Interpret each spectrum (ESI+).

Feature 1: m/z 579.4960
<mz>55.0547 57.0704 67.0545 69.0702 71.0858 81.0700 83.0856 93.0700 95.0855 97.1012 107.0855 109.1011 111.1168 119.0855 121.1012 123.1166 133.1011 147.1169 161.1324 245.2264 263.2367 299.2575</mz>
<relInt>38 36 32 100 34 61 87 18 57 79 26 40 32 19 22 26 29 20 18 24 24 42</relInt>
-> Small ions: 109.1011 C8H13+, 97.1012 C7H13+, 95.0855 C7H11+, 83.0856 C6H11+, 81.0700 C6H9+, 69.0702 C5H9+, 57.0704 C4H9+, 55.0547 C4H7+. Tentative formulas, best first: C36H67O5+ (100% of fragment height). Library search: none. It comes off at 7.2 min.

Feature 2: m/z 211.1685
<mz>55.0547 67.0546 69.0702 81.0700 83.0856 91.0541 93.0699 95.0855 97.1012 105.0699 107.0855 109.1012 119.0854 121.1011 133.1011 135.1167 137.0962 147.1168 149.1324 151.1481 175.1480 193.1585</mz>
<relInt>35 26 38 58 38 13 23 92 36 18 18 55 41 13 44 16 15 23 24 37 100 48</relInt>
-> Mass differences fit H2O to 193.1585, 2 H2O to 175.1480, C2H4O2 to 151.1481. Probably FA 13:1;O, C13H24O3, as [M+H-H2O]+. (p = 0.74). It comes off at 7.2 min.

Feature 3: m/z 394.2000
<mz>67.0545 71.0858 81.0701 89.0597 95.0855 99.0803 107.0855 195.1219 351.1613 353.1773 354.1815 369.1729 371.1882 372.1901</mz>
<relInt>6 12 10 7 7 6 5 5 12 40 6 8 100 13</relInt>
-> Small ions: 107.0855 C8H11+, 99.0803 C6H11O+, 95.0855 C7H11+, 89.0597 C4H9O2+, 81.0701 C6H9+, 71.0858 C5H11+, 67.0545 C5H7+. No formula scored well. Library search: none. It comes off at 7.2 min.

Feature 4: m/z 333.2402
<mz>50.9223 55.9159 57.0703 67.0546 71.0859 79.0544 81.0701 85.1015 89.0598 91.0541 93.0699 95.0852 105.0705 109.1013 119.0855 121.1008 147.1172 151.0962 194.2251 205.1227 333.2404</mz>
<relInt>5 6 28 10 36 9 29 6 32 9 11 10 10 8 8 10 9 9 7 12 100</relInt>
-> Small ions: 95.0852 C7H11+, 93.0699 C7H9+, 89.0598 C4H9O2+, 81.0701 C6H9+, 79.0544 C6H7+, 71.0859 C5H11+, 67.0546 C5H7+, 57.0703 C4H9+. No formula scored well. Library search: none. It comes off at 7.3 min.

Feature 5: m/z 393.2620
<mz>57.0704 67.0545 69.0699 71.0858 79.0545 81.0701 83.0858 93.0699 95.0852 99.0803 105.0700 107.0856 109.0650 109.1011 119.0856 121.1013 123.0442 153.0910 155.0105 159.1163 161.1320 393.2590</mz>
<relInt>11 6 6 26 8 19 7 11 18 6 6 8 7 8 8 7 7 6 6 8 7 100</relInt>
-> Small ions: 119.0856 C9H11+, 107.0856 C8H11+, 95.0852 C7H11+, 93.0699 C7H9+, 81.0701 C6H9+, 79.0545 C6H7+, 71.0858 C5H11+, 57.0704 C4H9+. Tentative formulas, best first: C23H37O5+ (96% of fragment height). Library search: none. It comes off at 7.3 min.

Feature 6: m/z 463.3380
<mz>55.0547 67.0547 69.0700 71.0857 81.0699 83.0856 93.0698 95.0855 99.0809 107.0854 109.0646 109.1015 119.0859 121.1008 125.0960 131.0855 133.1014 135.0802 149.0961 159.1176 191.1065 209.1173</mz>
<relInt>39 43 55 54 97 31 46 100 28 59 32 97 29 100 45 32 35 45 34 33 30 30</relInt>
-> Small ions: 125.0960 C8H13O+, 109.1015 C8H13+, 107.0854 C8H11+, 95.0855 C7H11+, 93.0698 C7H9+, 81.0699 C6H9+, 71.0857 C5H11+, 69.0700 C5H9+. Tentative formulas, best first: C23H47N2O7+ (96% of fragment height). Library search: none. It comes off at 7.3 min.

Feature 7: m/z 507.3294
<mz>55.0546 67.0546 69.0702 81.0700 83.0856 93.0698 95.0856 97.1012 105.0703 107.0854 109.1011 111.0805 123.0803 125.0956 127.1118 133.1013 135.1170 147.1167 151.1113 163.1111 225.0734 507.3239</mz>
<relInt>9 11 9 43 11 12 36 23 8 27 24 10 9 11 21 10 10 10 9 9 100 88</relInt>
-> Small ions: 127.1118 C8H15O+, 109.1011 C8H13+, 107.0854 C8H11+, 97.1012 C7H13+, 95.0856 C7H11+, 93.0698 C7H9+, 81.0700 C6H9+, 67.0546 C5H7+. Tentative formulas, best first: C27H48NaO7+ (100% of fragment height). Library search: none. It comes off at 7.3 min.

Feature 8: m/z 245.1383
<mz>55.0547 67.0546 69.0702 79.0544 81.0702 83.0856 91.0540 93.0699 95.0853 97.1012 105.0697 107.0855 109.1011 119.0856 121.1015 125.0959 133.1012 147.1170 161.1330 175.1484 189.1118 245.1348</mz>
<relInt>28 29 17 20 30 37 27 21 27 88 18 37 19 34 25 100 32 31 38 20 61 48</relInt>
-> Mass differences fit C6H10O5 to 83.0856. The ion is C12H21O5+. A better scan would help confirm this. (p = 0.91). It comes off at 7.4 min.

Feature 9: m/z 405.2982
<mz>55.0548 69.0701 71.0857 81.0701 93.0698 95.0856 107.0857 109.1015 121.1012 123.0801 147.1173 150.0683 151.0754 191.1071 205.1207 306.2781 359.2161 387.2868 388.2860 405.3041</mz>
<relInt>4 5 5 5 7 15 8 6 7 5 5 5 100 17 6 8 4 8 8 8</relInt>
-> Tentatively 11'-Carboxy-gamma-chromanol, Cc1c(O)cc2c(c1C)OC(C)(CCCC(C)CCCC(C)CCC(=O)O)CC2 or a related isomer (C25H40O4, [M+H]+). (p = 0.64). It comes off at 7.4 min.
Possible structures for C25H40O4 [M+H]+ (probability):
  11'-Carboxy-gamma-chromanol, Cc1c(O)cc2c(c1C)OC(C)(CCCC(C)CCCC(C)CCC(=O)O)CC2 (0.64)
  not listed (0.36)

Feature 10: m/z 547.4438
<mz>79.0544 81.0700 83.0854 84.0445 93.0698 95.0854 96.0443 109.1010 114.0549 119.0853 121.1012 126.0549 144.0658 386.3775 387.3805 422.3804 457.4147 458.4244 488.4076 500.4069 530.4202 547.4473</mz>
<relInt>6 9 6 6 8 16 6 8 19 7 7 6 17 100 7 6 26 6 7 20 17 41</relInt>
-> Best ion formula, uncertain: C31H60N2NaO4+. (p = 0.60). It comes off at 7.4 min.

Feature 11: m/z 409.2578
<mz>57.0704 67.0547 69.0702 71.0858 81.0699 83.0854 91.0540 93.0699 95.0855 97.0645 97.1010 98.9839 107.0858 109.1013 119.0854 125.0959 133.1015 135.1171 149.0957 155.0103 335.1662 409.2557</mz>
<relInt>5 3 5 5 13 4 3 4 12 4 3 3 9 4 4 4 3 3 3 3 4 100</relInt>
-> Small ions: 125.0959 C8H13O+, 107.0858 C8H11+, 95.0855 C7H11+, 83.0854 C6H11+, 81.0699 C6H9+, 71.0858 C5H11+, 69.0702 C5H9+, 57.0704 C4H9+. Tentative formulas, best first: C23H37O6+ (87% of fragment height). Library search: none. It comes off at 7.4 min.

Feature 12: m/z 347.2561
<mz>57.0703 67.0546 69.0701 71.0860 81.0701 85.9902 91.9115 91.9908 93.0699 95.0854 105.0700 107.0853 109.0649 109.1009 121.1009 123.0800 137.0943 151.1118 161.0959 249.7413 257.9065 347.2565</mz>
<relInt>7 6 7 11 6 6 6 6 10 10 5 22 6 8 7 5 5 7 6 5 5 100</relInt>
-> Best ion formula, uncertain: C20H36NaO3+. Another ion of the same compound would help confirm this. (p = 0.77). It comes off at 7.4 min.

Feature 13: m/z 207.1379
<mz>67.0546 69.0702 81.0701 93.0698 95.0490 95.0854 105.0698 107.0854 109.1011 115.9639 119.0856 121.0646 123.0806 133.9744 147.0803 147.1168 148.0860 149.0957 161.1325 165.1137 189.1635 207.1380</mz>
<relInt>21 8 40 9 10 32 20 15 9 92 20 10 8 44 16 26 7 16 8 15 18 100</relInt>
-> Mass differences fit C2H4O2 to 147.1168. The ion is C13H19O2+. (p = 0.98). It comes off at 7.5 min.

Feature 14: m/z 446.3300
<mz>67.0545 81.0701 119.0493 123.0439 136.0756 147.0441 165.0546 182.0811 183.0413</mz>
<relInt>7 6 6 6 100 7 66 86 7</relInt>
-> Small ions: 136.0756 C8H10NO+, 123.0439 C7H7O2+, 81.0701 C6H9+, 67.0545 C5H7+. Tentative formulas, best first: C24H48NO4S+ (90% of fragment height). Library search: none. It comes off at 7.5 min.

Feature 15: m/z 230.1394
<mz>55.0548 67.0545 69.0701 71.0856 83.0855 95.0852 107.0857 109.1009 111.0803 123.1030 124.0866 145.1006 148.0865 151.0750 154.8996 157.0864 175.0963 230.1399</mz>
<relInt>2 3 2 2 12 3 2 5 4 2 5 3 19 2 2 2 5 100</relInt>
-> Best ion formula, uncertain: C12H16N5+. A better scan would help confirm this. (p = 0.82). It comes off at 7.6 min.
Possible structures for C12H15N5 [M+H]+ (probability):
  Cc1cc(Nc2cc(C)nc(C)n2)nc(C)n1 (0.25)
  Cc1cc(Nc2nc(C)cc(C)n2)nc(C)n1 (in silico) (0.03)
  not listed (0.72)

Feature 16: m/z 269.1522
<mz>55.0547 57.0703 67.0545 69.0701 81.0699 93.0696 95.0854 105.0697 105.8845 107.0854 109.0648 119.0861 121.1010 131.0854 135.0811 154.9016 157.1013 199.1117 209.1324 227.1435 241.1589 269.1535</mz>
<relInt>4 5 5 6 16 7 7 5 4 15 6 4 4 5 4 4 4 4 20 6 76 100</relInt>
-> Mass differences fit C2H4O2 to 209.1324. Small ions: 109.0648 C7H9O+, 107.0854 C8H11+, 95.0854 C7H11+, 93.0696 C7H9+, 81.0699 C6H9+, 69.0701 C5H9+, 67.0545 C5H7+, 57.0703 C4H9+. Tentative formulas, best first: C18H21O2+ (89% of fragment height). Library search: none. It comes off at 7.6 min.

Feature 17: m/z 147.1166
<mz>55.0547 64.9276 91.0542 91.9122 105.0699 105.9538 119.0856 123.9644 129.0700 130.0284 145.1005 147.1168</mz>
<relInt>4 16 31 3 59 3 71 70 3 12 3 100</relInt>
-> Mass differences fit C2H4 to 119.0856, C3H6 to 105.0699, C4H8 to 91.0542. Best ion formula, uncertain: C11H15+. (p = 0.89). It comes off at 7.7 min.

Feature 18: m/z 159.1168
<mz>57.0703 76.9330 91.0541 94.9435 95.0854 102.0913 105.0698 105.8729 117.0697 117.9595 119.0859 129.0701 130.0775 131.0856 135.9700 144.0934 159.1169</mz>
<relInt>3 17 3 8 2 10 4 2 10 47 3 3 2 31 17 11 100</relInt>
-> Mass differences fit C2H4 to 131.0856, C3H6 to 117.0697. Best ion formula, uncertain: C12H15+. Possibly formed in the source. It comes off at 7.7 min.

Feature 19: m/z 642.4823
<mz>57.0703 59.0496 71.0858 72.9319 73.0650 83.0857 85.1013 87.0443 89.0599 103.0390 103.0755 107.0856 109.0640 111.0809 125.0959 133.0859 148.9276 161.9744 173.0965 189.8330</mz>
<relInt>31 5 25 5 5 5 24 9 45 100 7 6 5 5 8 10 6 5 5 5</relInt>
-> Small ions: 133.0859 C6H13O3+, 125.0959 C8H13O+, 103.0390 C4H7O3+, 89.0599 C4H9O2+, 87.0443 C4H7O2+, 85.1013 C6H13+, 71.0858 C5H11+, 57.0703 C4H9+. No formula scored well. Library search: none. It comes off at 7.8 min.

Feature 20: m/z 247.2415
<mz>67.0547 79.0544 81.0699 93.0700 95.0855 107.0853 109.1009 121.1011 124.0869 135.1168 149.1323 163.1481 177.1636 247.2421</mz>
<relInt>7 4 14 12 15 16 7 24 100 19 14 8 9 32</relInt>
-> The ion is C18H31+. (p = 1.00). It comes off at 7.8 min.
Possible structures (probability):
  octadeca-7,9,12-trien-6-ol, CCCCCC=CCC=CC=CC(O)CCCCC as [M+H-H2O]+ (0.16)
  octadeca-9,12,15-trien-8-ol, CCC=CCC=CCC=CC(O)CCCCCCC as [M+H-H2O]+ (0.08)
  octadeca-3,6,9,12-tetraene, CCC=CCC=CCC=CCC=CCCCCC as [M+H]+ (0.06)
  not listed (0.70)

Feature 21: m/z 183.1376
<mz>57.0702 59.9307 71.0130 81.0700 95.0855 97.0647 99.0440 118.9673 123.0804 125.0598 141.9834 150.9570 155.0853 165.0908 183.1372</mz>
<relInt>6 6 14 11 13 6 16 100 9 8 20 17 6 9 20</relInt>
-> Best ion formula, uncertain: C11H19O2+. Some main peaks are unassigned, so the spectrum may be mixed. It comes off at 7.8 min.

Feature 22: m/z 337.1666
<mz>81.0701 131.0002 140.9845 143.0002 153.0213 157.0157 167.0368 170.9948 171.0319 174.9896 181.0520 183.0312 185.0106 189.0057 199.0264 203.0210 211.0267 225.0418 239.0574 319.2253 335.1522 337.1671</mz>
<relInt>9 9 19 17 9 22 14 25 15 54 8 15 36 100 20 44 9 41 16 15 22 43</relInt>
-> Likely metal adduct ion. (p = 0.88). It comes off at 7.9 min.

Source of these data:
Organism: Homo sapiens
Acquired on: Q Exactive
Preparation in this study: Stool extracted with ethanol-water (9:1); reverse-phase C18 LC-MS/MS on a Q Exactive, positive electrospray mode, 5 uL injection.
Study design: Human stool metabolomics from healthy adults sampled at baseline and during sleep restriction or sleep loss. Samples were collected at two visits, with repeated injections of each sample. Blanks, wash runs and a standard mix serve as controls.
Treatment: sleep restriction/sleep loss
Material: stool
Extract: ethanol-water (9:1)
Time: visit 2
Method: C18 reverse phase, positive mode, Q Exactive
Dataset: ONR Primary - Stool
Repository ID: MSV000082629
